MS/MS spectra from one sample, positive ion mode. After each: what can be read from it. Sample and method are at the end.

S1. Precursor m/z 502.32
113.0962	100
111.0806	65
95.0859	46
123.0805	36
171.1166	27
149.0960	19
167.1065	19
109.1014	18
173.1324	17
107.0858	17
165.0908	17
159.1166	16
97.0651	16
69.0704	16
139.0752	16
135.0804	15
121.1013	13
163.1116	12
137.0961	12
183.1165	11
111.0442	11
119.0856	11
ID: Small ions: 173.1324 C13H17+, 171.1166 C13H15+, 159.1166 C12H15+, 137.0961 C9H13O+, 123.0805 C8H11O+, 119.0856 C9H11+, 113.0962 C7H13O+, 111.0806 C7H11O+, 111.0442 C6H7O2+, 109.1014 C8H13+, 107.0858 C8H11+, 97.0651 C6H9O+, 95.0859 C7H11+, 69.0704 C5H9+. Observed at 3.1 min.

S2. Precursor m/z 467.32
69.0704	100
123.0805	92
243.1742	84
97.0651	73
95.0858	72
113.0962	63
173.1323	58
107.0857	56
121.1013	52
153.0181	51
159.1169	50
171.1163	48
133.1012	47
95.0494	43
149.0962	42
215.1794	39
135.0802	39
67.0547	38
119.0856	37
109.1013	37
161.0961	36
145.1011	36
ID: Small ions: 173.1323 C13H17+, 159.1169 C12H15+, 149.0962 C10H13O+, 145.1011 C11H13+, 123.0805 C8H11O+, 119.0856 C9H11+, 113.0962 C7H13O+, 109.1013 C8H13+, 107.0857 C8H11+, 97.0651 C6H9O+, 95.0858 C7H11+, 95.0494 C6H7O+, 69.0704 C5H9+, 67.0547 C5H7+. Observed at 3.1 min.

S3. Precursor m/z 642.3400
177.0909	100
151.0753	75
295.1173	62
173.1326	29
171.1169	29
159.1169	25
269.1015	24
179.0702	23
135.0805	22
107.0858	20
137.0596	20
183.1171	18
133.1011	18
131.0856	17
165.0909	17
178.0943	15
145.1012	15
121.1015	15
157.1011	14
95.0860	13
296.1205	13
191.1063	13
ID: Small ions: 173.1326 C13H17+, 171.1169 C13H15+, 159.1169 C12H15+, 157.1011 C12H13+, 145.1012 C11H13+, 135.0805 C9H11O+, 131.0856 C10H11+, 107.0858 C8H11+, 95.0860 C7H11+. Observed at 3.1 min.

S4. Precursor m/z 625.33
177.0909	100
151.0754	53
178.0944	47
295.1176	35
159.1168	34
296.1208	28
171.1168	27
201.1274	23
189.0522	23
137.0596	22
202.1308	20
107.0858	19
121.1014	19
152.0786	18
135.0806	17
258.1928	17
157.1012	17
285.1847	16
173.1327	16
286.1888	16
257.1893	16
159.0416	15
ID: Small ions: 173.1327 C13H17+, 171.1168 C13H15+, 159.1168 C12H15+, 157.1012 C12H13+, 135.0806 C9H11O+, 107.0858 C8H11+. Observed at 3.1 min.

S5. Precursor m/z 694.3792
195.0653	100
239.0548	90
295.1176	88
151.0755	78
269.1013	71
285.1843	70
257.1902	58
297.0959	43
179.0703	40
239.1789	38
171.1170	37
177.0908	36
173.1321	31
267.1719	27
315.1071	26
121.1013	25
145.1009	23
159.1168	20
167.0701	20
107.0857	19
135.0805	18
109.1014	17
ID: Small ions: 171.1170 C13H15+, 159.1168 C12H15+, 145.1009 C11H13+, 135.0805 C9H11O+, 109.1014 C8H13+, 107.0857 C8H11+. Observed at 3.1 min.

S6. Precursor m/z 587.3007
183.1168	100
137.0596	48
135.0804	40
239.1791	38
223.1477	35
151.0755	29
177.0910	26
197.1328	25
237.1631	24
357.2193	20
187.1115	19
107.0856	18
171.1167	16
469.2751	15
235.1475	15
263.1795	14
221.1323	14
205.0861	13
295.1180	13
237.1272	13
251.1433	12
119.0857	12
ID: Small ions: 171.1167 C13H15+, 119.0857 C9H11+, 107.0856 C8H11+. Observed at 3.2 min.

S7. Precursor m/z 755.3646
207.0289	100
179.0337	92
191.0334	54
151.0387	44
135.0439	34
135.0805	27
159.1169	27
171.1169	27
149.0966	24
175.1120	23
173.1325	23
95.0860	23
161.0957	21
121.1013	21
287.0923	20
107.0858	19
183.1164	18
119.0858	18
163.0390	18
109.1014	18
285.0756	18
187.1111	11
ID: Small ions: 173.1325 C13H17+, 171.1169 C13H15+, 159.1169 C12H15+, 149.0966 C10H13O+, 135.0805 C9H11O+, 119.0858 C9H11+, 109.1014 C8H13+, 107.0858 C8H11+, 95.0860 C7H11+. Observed at 3.2 min.

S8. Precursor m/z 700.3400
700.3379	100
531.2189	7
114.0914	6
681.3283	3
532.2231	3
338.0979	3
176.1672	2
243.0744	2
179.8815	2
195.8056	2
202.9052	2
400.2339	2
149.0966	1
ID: Small ions: 149.0966 C10H13O+, 114.0914 C6H12NO+. Observed at 3.2 min.

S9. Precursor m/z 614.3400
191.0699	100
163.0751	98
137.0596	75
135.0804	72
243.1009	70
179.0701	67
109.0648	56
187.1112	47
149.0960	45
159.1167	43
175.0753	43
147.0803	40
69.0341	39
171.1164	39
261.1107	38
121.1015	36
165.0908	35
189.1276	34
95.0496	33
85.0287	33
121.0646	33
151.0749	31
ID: Small ions: 159.1167 C12H15+, 109.0648 C7H9O+, 95.0496 C6H7O+, 85.0287 C4H5O2+, 69.0341 C4H5O+. Observed at 3.2 min.

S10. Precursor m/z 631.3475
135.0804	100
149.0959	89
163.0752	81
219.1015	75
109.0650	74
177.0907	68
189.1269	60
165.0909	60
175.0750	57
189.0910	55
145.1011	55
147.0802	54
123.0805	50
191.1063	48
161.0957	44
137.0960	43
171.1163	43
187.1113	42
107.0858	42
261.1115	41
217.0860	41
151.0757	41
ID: Small ions: 145.1011 C11H13+, 135.0804 C9H11O+, 123.0805 C8H11O+, 109.0650 C7H9O+, 107.0858 C8H11+. Observed at 3.2 min.

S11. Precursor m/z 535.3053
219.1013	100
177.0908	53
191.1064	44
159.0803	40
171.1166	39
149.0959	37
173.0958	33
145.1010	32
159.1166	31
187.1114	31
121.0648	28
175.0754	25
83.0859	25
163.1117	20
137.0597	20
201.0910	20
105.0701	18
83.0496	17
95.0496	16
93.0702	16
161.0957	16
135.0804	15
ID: Small ions: 171.1166 C13H15+, 159.1166 C12H15+, 145.1010 C11H13+, 121.0648 C8H9O+, 105.0701 C8H9+, 95.0496 C6H7O+, 93.0702 C7H9+, 83.0859 C6H11+, 83.0496 C5H7O+. Observed at 3.2 min.

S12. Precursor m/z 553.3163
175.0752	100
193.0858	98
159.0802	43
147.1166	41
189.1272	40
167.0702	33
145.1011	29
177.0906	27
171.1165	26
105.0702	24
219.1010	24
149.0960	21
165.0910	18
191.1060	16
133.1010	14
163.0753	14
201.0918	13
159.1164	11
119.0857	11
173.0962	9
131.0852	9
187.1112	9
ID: Small ions: 147.1166 C11H15+, 145.1011 C11H13+, 119.0857 C9H11+, 105.0702 C8H9+. Observed at 3.2 min.

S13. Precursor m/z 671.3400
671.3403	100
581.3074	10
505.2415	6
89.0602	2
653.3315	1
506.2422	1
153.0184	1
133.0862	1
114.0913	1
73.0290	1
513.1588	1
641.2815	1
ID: Small ions: 114.0913 C6H12NO+, 89.0602 C4H9O2+, 73.0290 C3H5O2+. Commonly read as 89.0602 (polyethylene glycol unit), though other structures fit. Observed at 3.2 min.

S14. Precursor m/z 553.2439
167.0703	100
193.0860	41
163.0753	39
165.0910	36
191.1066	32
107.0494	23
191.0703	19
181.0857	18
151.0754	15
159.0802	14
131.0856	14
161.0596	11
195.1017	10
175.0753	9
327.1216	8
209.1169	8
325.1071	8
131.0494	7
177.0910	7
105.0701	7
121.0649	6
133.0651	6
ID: Small ions: 131.0856 C10H11+, 121.0649 C8H9O+, 107.0494 C7H7O+, 105.0701 C8H9+. Observed at 3.3 min.

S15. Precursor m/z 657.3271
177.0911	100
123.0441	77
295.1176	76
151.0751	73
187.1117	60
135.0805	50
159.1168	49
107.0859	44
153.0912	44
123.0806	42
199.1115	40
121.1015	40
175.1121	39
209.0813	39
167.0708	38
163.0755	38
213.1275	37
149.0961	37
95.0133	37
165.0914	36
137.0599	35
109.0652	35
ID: Small ions: 159.1168 C12H15+, 135.0805 C9H11O+, 123.0806 C8H11O+, 123.0441 C7H7O2+, 109.0652 C7H9O+, 107.0859 C8H11+, 95.0133 C5H3O2+. Observed at 3.3 min.

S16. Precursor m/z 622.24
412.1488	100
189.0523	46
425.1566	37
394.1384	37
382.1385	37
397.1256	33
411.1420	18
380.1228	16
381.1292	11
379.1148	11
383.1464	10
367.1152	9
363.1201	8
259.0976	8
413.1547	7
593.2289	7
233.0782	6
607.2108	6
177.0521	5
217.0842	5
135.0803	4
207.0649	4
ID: Not annotated. Observed at 3.3 min.

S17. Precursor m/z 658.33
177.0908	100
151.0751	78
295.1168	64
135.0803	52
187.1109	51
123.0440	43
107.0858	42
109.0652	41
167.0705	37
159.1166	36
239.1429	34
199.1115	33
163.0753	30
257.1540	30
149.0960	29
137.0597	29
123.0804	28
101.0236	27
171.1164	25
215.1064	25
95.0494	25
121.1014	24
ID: Small ions: 159.1166 C12H15+, 123.0804 C8H11O+, 109.0652 C7H9O+, 107.0858 C8H11+, 101.0236 C4H5O3+, 95.0494 C6H7O+. Observed at 3.3 min.

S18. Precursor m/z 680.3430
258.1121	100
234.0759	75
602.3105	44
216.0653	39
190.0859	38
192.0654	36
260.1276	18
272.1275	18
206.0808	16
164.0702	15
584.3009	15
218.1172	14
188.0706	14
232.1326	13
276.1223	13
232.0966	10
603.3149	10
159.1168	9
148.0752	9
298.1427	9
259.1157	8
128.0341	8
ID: Small ions: 159.1168 C12H15+, 128.0341 C5H6NO3+. Observed at 3.4 min.

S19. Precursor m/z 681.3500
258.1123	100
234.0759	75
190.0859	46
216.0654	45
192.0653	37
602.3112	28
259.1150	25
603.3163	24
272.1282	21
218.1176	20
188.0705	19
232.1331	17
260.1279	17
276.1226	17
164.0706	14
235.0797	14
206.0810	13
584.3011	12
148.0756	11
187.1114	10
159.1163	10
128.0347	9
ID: Small ions: 128.0347 C5H6NO3+. Observed at 3.4 min.

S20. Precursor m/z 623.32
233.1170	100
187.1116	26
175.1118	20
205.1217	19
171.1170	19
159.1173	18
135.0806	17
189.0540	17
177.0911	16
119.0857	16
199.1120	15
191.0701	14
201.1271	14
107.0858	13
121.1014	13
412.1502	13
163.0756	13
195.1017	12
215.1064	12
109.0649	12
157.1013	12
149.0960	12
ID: Small ions: 171.1170 C13H15+, 159.1173 C12H15+, 157.1013 C12H13+, 135.0806 C9H11O+, 119.0857 C9H11+, 109.0649 C7H9O+, 107.0858 C8H11+. Observed at 3.4 min.

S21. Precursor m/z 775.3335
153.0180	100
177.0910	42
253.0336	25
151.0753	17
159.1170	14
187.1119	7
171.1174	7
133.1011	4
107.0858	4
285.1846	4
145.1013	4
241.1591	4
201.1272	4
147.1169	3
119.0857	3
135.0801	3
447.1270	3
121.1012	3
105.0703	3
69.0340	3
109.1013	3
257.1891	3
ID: Small ions: 171.1174 C13H15+, 159.1170 C12H15+. Observed at 3.4 min.

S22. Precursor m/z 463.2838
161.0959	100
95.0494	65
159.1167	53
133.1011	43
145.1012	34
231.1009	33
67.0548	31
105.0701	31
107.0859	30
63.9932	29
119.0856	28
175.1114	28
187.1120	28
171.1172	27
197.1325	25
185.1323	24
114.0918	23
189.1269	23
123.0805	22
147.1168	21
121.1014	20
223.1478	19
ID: Small ions: 171.1172 C13H15+, 159.1167 C12H15+, 147.1168 C11H15+, 145.1012 C11H13+, 123.0805 C8H11O+, 119.0856 C9H11+, 114.0918 C6H12NO+, 107.0859 C8H11+, 105.0701 C8H9+, 95.0494 C6H7O+, 67.0548 C5H7+. Observed at 3.5 min.

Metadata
Source: Euphorbiaceae
Instrument: Q-Exactive Plus
Preparation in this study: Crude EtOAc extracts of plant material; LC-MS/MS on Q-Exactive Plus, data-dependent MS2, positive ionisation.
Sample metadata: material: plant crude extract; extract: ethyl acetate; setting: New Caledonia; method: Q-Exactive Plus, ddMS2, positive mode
Project: New Caledonian Euphorbiaceae part2
